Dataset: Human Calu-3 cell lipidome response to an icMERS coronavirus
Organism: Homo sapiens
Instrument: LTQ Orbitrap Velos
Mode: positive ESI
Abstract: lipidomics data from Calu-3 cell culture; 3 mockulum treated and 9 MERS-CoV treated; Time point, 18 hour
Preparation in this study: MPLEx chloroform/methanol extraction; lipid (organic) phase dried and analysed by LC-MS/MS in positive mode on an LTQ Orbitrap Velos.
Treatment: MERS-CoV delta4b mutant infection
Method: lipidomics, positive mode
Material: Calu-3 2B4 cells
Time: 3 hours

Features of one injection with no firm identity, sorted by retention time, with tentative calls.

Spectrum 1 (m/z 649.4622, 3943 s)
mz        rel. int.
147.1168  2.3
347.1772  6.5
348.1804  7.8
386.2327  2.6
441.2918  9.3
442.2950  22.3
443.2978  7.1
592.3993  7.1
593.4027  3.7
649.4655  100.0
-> Best ion formula, uncertain: C42H64O3P+. The selected precursor is its M+2 isotope peak.

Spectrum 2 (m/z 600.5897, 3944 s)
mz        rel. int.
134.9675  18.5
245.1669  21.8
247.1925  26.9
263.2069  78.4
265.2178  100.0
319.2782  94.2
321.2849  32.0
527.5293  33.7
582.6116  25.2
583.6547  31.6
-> Best ion formula, uncertain: C37H78NO4+. This scan alone may not settle the call.

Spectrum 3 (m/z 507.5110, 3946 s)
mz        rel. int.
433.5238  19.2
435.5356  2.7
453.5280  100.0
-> Best ion formula, uncertain: C34H67O2+. This scan alone may not settle the call. Some main peaks are unassigned, so the spectrum may be mixed.

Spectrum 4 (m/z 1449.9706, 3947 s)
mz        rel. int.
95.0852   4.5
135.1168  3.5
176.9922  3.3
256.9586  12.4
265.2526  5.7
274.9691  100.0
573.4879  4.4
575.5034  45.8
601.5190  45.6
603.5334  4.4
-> Best ion formula, uncertain: C79H144NaO17P2+. Estimated probability 0.64.
Peak assignments: 95.0852 C7H11+; 256.9586 C3H8NaO8P2+; 265.2526 C18H33O+; 274.9691 C3H10NaO9P2+

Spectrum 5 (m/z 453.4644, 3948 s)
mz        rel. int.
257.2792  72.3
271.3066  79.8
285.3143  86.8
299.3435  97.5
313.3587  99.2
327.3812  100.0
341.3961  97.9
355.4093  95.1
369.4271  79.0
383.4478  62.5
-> Best ion formula, uncertain: C30H61O2+. Some main peaks are unassigned, so the spectrum may be mixed.

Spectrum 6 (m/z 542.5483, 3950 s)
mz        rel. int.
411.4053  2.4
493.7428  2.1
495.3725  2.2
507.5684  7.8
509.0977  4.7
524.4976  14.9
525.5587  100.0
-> Best ion formula, uncertain: C34H72NO3+. This scan alone may not settle the call. Some main peaks are unassigned, so the spectrum may be mixed.

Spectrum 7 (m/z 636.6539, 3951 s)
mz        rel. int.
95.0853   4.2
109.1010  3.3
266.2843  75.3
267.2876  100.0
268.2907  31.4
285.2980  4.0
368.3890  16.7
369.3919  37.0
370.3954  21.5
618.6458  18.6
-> Best ion formula, uncertain: C42H84NO2+. The selected precursor is its M+2 isotope peak.

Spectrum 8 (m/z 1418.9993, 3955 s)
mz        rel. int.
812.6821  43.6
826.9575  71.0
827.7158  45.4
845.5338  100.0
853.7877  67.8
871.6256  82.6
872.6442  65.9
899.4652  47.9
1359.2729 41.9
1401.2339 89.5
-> Best ion formula, uncertain: C77H146NO17P2+. Some main peaks are unassigned, so the spectrum may be mixed.

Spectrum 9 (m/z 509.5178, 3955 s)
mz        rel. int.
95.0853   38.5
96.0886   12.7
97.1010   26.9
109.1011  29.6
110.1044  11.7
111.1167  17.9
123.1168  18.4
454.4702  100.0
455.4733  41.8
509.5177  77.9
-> Fragments with one fitting formula: 123.1168 C9H15+, 111.1167 C8H15+, 109.1011 C8H13+, 97.1010 C7H13+, 95.0853 C7H11+.

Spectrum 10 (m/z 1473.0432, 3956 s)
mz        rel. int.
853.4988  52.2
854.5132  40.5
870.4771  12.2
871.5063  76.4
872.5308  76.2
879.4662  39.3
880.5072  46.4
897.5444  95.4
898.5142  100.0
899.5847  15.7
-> Best ion formula, uncertain: C81H152NO17P2+. This scan alone may not settle the call. Some main peaks are unassigned, so the spectrum may be mixed.

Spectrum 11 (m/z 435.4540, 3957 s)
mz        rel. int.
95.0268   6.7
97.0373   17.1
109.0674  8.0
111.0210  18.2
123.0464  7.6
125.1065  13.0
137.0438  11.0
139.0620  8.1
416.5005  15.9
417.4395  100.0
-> The ion is C30H59O+. This scan alone may not settle the call.

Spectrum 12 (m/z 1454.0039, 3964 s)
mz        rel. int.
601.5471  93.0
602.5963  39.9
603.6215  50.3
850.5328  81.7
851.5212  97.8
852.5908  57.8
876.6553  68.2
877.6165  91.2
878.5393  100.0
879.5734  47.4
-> Best ion formula, uncertain: C81H147O17P2+. Another ion of the same compound would help confirm this. Some main peaks are unassigned, so the spectrum may be mixed.

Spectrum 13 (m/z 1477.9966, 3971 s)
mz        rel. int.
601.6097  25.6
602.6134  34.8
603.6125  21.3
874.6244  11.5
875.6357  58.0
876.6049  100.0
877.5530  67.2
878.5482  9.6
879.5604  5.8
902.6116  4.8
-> Best ion formula, uncertain: C81H148NaO17P2+. This scan alone may not settle the call. Some main peaks are unassigned, so the spectrum may be mixed.

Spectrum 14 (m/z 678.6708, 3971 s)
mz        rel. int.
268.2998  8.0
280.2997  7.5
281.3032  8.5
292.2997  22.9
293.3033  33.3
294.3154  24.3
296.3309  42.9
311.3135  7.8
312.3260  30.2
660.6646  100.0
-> A weak lead: Cer 44:1;O2, C44H87NO3, [M+H]+. Estimated probability 0.64.
Peak assignments: 268.2998 C18H38N+; 280.2997 C19H38N+; 292.2997 C20H38N+; 294.3154 C20H40N+; 296.3309 C20H42N+; 312.3260 C20H42NO+; 660.6646 C44H86NO2+

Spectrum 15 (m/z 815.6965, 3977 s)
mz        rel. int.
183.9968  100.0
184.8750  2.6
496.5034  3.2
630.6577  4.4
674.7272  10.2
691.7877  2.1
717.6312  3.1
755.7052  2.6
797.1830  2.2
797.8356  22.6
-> Best ion formula, uncertain: C47H96N2O6P+. Some main peaks are unassigned, so the spectrum may be mixed.

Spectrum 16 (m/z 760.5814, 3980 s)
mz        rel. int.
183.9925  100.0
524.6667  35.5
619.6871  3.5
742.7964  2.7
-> Best ion formula, uncertain: C42H83NO8P+. Likely class: Glycerophospholipids. Estimated probability 0.89.
Peak assignments: 183.9925 C7H5O4P+•

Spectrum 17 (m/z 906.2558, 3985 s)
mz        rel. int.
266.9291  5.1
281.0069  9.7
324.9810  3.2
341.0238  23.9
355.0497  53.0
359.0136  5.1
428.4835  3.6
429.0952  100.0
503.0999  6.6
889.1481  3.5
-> Likely siloxane background ion. Estimated probability 0.95.

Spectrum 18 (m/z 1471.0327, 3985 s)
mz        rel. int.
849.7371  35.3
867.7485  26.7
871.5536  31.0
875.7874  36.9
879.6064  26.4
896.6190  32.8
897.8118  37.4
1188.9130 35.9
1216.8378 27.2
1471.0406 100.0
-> Best ion formula, uncertain: C81H150NO17P2+. Some main peaks are unassigned, so the spectrum may be mixed.

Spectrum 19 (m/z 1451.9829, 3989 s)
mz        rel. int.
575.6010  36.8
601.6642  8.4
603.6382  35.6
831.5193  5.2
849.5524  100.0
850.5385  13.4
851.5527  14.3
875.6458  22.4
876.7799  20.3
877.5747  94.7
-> Best ion formula, uncertain: C79H146NaO17P2+. This scan alone may not settle the call. Some main peaks are unassigned, so the spectrum may be mixed.

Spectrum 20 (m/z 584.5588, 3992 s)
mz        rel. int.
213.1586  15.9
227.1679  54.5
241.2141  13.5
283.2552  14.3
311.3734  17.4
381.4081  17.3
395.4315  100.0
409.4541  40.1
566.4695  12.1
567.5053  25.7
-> Best ion formula, uncertain: C36H74NO4+.

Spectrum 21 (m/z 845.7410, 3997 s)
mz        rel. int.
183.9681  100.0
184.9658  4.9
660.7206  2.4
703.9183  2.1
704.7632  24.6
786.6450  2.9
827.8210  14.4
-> Best ion formula, uncertain: C49H102N2O6P+. This scan alone may not settle the call.

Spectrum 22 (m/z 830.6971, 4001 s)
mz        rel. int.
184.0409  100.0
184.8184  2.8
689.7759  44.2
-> Best ion formula, uncertain: C48H97NO7P+. This scan alone may not settle the call.

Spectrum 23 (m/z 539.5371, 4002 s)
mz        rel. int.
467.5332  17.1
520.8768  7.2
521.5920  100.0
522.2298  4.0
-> The ion is C35H71O3+. This scan alone may not settle the call.

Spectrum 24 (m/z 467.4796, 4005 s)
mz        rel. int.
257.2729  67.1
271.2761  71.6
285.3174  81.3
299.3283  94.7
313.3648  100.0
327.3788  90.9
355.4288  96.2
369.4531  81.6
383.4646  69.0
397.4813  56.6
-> Best ion formula, uncertain: C31H63O2+. This scan alone may not settle the call. Some main peaks are unassigned, so the spectrum may be mixed.

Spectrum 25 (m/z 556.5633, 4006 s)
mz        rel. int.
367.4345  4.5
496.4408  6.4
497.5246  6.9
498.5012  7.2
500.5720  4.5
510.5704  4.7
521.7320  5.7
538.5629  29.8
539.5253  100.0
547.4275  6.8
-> Best ion formula, uncertain: C35H74NO3+.

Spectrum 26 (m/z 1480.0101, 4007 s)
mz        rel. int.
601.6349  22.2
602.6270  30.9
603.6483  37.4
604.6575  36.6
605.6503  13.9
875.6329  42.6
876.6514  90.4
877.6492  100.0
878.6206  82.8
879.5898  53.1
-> Best ion formula, uncertain: C81H148NaO17P2+. The selected precursor is its M+2 isotope peak.

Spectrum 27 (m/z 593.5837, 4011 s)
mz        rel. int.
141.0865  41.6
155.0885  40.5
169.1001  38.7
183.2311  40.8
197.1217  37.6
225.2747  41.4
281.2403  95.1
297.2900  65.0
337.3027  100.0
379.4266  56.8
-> Best ion formula, uncertain: C39H77O3+. This scan alone may not settle the call. Some main peaks are unassigned, so the spectrum may be mixed.

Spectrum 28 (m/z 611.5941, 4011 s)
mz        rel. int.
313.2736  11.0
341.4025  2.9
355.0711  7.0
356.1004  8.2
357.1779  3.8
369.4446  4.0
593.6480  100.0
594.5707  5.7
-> The ion is C39H79O4+. This scan alone may not settle the call. Some main peaks are unassigned, so the spectrum may be mixed.

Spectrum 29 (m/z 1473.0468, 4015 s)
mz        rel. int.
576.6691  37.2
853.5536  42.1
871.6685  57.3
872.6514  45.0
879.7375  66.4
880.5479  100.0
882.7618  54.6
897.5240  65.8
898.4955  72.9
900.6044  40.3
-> Best ion formula, uncertain: C81H152NO17P2+. Some main peaks are unassigned, so the spectrum may be mixed.

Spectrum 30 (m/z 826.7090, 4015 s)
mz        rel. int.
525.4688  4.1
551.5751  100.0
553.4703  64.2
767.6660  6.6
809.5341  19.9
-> The ion is C49H96NO8+. This scan alone may not settle the call. Estimated probability 0.96.
Peak assignments: 551.5751 C37H75O2+
